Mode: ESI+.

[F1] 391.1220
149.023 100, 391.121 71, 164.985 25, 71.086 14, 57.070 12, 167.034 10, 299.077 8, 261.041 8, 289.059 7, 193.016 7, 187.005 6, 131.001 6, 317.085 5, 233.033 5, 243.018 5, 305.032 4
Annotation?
Low-mass fragments fit 71.086 C5H11+, 57.070 C4H9+. No formula scored well. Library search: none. tR 0.7 min.

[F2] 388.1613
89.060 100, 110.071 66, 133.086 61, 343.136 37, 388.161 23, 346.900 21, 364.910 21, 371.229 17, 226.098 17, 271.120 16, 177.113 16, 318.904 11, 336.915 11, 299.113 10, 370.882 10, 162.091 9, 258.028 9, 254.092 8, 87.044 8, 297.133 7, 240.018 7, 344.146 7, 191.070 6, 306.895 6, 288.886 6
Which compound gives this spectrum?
Low-mass fragments fit 110.071 C5H8N3+, 89.060 C4H9O2+, 87.044 C4H7O2+. Formula candidates: C18H22N5O5+, score 0.34. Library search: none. tR 1.1 min.

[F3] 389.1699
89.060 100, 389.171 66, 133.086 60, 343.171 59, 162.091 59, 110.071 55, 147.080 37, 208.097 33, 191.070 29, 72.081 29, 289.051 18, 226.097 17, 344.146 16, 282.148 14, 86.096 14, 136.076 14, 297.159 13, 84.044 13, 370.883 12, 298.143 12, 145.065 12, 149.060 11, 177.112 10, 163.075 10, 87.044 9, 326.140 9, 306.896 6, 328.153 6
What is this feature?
Low-mass fragments fit 136.076 C8H10NO+, 110.071 C5H8N3+, 89.060 C4H9O2+, 87.044 C4H7O2+, 86.096 C5H12N+, 84.044 C4H6NO+, 72.081 C4H10N+. No formula scored well. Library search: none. tR 1.0 min.

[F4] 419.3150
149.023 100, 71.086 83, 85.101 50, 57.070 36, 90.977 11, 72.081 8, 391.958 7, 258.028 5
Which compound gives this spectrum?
Formula candidates: C26H43O4+, score 0.82. If right, neutral C26H42O4, [M+H]+. Assuming C26H43O4+: assigned ions: 149.023 C8H5O3+, 85.101 C6H13+, 71.086 C5H11+, 57.070 C4H9+. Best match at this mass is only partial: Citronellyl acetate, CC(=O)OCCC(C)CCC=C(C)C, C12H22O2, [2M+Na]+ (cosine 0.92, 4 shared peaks). tR 1.1 min.

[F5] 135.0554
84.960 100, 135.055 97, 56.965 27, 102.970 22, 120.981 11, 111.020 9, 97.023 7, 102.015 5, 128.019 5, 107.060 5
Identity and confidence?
Tentative composition C7H7N2O+. Much of the strong signal is not assigned to this ion. tR 1.5 min.

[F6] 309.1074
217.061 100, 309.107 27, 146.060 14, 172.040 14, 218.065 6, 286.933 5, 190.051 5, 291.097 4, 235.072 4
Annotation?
Formula candidates: C14H17N2O6+, score 0.81. If right, neutral C14H16N2O6, [M+H]+. Assuming C14H17N2O6+: main product ions: 291.097 C14H15N2O5+, 235.072 C11H11N2O4+, 217.061 C11H9N2O3+, 190.051 C10H8NO3+, 172.040 C10H6NO2+, 146.060 C9H8NO+. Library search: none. tR 0.9 min.

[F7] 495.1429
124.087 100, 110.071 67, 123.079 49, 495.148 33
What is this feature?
Low-mass fragments fit 124.087 C6H10N3+, 110.071 C5H8N3+. No formula scored well. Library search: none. tR 1.0 min.

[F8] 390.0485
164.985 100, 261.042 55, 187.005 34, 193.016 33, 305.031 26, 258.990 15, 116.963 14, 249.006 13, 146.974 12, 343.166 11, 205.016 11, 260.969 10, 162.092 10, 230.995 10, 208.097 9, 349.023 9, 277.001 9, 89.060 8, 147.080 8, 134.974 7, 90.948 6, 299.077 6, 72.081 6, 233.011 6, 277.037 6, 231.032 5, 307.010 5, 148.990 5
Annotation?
Low-mass fragments fit 89.060 C4H9O2+, 72.081 C4H10N+. Formula candidates: C17H13ClN3O6+, score 0.12. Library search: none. tR 0.8 min.

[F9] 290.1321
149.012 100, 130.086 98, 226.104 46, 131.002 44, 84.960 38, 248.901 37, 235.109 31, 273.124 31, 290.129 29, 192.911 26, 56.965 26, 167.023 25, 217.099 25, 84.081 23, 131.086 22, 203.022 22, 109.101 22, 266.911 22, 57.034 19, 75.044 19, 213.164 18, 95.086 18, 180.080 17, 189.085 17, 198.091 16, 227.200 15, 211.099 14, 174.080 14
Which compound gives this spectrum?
Low-mass fragments fit 131.086 C10H11+, 130.086 C6H12NO2+, 109.101 C8H13+, 95.086 C7H11+, 84.081 C5H10N+, 75.044 C3H7O2+, 57.034 C3H5O+. No formula scored well. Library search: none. tR 1.3 min.

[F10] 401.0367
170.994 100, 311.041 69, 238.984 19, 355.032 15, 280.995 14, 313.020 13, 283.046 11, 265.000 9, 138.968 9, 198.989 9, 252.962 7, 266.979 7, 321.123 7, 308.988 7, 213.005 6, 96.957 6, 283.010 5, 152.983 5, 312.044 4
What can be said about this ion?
Mass differences fit CH2O2 to 355.032, C6H10O5 to 238.984. No formula scored well. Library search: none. tR 0.8 min.

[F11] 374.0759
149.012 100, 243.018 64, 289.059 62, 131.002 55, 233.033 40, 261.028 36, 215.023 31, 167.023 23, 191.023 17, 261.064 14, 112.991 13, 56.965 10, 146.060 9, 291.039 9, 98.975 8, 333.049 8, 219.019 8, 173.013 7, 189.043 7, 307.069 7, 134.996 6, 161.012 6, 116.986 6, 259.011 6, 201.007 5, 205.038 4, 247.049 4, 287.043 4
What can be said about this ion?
No formula scored well. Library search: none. tR 0.7 min.

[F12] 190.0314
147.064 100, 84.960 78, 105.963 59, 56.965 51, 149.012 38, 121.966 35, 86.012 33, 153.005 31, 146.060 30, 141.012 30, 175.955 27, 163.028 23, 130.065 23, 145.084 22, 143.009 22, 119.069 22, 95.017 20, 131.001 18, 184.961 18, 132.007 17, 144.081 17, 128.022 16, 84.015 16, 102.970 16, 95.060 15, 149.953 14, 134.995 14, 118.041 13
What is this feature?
Low-mass fragments fit 130.065 C9H8N+. No formula scored well. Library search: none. tR 0.8 min.

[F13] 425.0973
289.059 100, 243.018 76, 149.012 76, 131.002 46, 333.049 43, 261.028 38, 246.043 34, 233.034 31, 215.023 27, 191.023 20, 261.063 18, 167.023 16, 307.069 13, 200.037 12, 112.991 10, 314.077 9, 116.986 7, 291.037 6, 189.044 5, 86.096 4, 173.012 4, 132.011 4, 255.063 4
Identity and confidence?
Formula candidates: C13H21N4O10S+, score 0.30. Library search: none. tR 0.7 min.

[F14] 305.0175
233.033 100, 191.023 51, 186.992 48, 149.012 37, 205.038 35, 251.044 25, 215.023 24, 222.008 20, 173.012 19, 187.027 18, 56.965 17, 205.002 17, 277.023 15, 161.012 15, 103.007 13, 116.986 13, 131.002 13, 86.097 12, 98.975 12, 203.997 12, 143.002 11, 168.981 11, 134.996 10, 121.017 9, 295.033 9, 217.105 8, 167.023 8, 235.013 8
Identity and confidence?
Reads as metal adduct ion. tR 0.7 min.

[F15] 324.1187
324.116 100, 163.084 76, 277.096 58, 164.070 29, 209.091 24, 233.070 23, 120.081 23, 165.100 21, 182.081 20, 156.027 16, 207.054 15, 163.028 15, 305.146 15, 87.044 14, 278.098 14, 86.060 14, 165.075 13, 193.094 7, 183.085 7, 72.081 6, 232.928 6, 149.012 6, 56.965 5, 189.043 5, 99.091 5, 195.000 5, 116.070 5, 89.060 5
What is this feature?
Low-mass fragments fit 120.081 C8H10N+, 116.070 C5H10NO2+, 99.091 C5H11N2+, 89.060 C4H9O2+, 87.044 C4H7O2+, 86.060 C4H8NO+, 72.081 C4H10N+. Formula candidates: C14H18N3O6+, score 0.49. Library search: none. tR 1.0 min.

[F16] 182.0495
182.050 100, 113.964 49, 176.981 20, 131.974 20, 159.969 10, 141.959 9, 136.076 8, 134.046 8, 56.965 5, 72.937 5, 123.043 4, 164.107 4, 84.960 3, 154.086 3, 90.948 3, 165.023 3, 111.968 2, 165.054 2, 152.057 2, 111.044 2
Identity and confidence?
Reads as iron adduct ion (FeC7H14N2+). tR 0.9 min.

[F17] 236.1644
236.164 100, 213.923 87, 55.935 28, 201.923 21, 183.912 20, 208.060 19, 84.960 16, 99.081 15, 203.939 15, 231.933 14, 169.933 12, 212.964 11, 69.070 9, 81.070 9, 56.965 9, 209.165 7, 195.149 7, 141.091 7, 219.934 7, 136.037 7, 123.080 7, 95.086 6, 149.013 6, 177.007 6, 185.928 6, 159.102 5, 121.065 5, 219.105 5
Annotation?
Tentative composition C14H22NO2+. Much of the strong signal is not assigned to this ion. tR 1.2 min.

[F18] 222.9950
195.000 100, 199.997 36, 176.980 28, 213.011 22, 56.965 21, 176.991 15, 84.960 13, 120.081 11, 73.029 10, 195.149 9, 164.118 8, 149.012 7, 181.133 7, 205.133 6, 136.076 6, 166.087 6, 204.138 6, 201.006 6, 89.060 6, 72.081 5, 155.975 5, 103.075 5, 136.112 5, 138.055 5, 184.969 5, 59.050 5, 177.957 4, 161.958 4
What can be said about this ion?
Mass differences fit CO to 195.000. No formula scored well. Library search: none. tR 0.9 min.

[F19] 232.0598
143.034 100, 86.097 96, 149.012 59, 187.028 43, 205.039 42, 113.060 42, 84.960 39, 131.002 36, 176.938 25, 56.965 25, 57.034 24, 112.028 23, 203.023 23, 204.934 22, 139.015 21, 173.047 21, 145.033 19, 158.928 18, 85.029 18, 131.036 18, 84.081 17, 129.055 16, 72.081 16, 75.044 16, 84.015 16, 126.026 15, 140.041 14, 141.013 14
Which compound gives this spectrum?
Low-mass fragments fit 143.034 C6H7O4+, 129.055 C6H9O3+, 113.060 C6H9O2+, 85.029 C4H5O2+, 75.044 C3H7O2+, 72.081 C4H10N+, 57.034 C3H5O+. No formula scored well. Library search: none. tR 0.8 min.

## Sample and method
Organism: Homo sapiens
Instrument: Q Exactive
Study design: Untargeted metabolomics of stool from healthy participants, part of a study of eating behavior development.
Method: C18 RP-UHPLC, Q Exactive, positive mode
Extract: ethanol-water (9:1)
Clinical group: healthy
Material: stool
Data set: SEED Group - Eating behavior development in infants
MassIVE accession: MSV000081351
